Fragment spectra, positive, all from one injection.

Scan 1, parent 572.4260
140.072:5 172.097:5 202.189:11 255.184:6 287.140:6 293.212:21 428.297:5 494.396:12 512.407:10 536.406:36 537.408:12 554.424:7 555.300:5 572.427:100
Neutral losses: 2 H2O to 536.406. Low-mass fragments fit 172.097 C8H14NO3+. RT = 268 s

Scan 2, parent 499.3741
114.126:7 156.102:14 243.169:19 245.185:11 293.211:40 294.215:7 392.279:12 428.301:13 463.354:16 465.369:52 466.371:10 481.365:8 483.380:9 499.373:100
Tentative composition C27H51N2O6+. RT = 269 s

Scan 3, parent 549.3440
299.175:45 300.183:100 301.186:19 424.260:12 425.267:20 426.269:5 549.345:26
Formula candidates: C32H45N4O4+ (score 0.08, explains 94%). RT = 272 s

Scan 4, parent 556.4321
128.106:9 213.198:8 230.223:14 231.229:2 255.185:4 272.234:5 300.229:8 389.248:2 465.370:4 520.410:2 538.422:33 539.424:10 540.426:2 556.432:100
Ion C30H58N3O6+, likely [M+H]+ of C30H57N3O6; structure open. RT = 273 s.
Peaks: 556.432 precursor; 538.422 C30H56N3O5+ (H2O lost); 520.410 C30H54N3O4+ (2 H2O lost); 465.370 C27H49N2O4+ (C3H9NO2 lost); 300.229 C15H30N3O3+; 255.185 C17H23N2+; 230.223 C12H28N3O+; 128.106 C7H14NO+

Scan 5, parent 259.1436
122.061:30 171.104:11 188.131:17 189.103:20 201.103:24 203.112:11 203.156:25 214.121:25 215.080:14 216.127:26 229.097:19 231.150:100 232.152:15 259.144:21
Tentative composition C15H19N2O2+. RT = 273 s.
Peaks: 259.144 precursor; 231.150 C14H19N2O+ (CO lost); 229.097 C13H13N2O2+ (C2H6 lost); 215.080 C12H11N2O2+ (C3H8 lost); 201.103 C12H13N2O+ (C3H6O lost); 189.103 C11H13N2O+ (C4H6O lost); 188.131 C12H16N2+•; 171.104 C12H13N+•; 122.061 C7H8NO+

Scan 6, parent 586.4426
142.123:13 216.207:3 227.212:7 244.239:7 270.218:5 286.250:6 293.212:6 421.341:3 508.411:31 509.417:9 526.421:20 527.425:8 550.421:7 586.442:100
Neutral losses: 2 H2O to 550.421, C2H4O2 to 526.421. Formula candidates: C31H60N3O7+ (score 0.73, explains 88%). The first would be C31H59N3O7 as [M+H]+. If C31H60N3O7+: main product ions: 550.421 C31H56N3O5+, 526.421 C29H56N3O5+, 508.411 C29H54N3O4+, 421.341 C25H45N2O3+, 293.212 C18H29O3+, 270.218 C14H28N3O2+, 244.239 C13H30N3O+, 227.212 C13H27N2O+, 216.207 C11H26N3O+, 142.123 C8H16NO+. RT = 276 s

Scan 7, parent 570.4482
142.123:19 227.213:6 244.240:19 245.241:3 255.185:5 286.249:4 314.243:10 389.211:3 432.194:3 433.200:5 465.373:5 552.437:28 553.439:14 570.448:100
Tentative composition C31H60N3O6+. RT = 281 s.
Peaks: 570.448 precursor; 552.437 C31H58N3O5+ (H2O lost); 465.373 C30H47N3O+•; 314.243 C16H32N3O3+; 286.249 C15H32N3O2+; 255.185 C17H23N2+; 227.213 C13H27N2O+; 142.123 C8H16NO+

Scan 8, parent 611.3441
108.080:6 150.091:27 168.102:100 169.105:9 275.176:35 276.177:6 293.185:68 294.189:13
Tentative composition C33H47N4O7+. Class: Tetrapyrroles and derivatives. This scan alone may not settle the call. RT = 283 s.
Peaks: 293.185 C16H25N2O3+; 275.176 C16H23N2O2+; 168.102 C9H14NO2+; 150.091 C9H12NO+; 108.080 C7H10N+

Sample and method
Organism or sample type: Ceratotherium simum simum
Acquired on: maXis
Study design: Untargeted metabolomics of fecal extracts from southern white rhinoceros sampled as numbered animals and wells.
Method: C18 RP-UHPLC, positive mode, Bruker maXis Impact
Extract: methanol
Material: feces
Dataset: SD Zoo - TheWilds - Maxis
Tags: Rhino, fecal
